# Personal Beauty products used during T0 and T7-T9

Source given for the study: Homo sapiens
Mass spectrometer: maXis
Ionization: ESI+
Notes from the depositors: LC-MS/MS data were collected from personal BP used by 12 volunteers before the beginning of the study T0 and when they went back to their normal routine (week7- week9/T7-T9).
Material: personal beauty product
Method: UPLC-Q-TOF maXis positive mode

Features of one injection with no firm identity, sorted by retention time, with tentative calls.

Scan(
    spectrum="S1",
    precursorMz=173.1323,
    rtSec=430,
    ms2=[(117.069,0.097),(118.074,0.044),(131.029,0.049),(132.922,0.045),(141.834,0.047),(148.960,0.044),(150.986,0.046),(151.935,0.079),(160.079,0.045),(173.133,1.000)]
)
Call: Best ion formula, uncertain: C13H17+. This scan alone may not settle the call.

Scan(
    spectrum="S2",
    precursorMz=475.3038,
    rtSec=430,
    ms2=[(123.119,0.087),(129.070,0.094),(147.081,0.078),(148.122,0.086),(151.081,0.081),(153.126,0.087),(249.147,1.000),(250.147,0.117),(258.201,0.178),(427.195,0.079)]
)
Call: Best ion formula, uncertain: C26H44NaO6+.
Annotated peaks: 129.070 C10H9+ | 147.081 C10H11O+

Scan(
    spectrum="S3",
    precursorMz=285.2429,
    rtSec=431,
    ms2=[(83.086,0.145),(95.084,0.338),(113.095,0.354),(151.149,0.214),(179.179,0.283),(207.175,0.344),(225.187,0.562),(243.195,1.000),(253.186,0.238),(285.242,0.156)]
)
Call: Best ion formula, uncertain: C17H33O3+.
Annotated peaks: 83.086 C6H11+ | 95.084 C7H11+ (C10H22O3 lost) | 113.095 C7H13O+ (C10H20O2 lost) | 151.149 C11H19+ (C6H14O3 lost) | 179.179 C13H23+ (C4H10O3 lost) | 207.175 C14H23O+ (C3H10O2 lost) | 243.195 C14H27O3+ (C3H6 lost) | 285.242 precursor

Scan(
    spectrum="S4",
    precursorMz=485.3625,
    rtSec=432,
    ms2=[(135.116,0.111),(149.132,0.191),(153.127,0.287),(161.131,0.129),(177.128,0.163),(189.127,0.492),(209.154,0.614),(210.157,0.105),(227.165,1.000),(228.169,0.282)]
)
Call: By mass alone: 149.132 C11H17+. Formula: undetermined. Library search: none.

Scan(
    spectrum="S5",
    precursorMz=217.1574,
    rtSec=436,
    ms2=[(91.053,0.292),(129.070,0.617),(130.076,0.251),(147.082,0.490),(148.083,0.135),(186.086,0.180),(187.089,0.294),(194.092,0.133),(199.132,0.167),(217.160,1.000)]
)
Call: Ion formula C15H21O+; adduct and structure open. This scan alone may not settle the call. Some main peaks are unassigned, so the spectrum may be mixed.

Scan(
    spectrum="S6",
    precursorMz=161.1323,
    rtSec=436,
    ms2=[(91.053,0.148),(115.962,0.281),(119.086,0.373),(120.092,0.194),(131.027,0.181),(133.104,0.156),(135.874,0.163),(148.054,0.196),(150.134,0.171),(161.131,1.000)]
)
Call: Ion formula C12H17+; adduct and structure open. This scan alone may not settle the call. Some main peaks are unassigned, so the spectrum may be mixed.

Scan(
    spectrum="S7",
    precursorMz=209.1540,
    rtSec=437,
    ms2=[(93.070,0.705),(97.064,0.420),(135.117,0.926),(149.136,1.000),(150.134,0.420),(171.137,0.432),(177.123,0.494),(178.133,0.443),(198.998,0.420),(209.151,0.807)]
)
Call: By mass alone: 135.117 C10H15+, 93.070 C7H9+. Formula: undetermined. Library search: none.

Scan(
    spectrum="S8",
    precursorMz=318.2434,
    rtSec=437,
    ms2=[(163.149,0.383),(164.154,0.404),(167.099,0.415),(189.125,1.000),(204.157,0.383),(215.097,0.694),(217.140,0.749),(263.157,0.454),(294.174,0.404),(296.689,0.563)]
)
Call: Best ion formula, uncertain: C20H32NO2+. Some main peaks are unassigned, so the spectrum may be mixed.
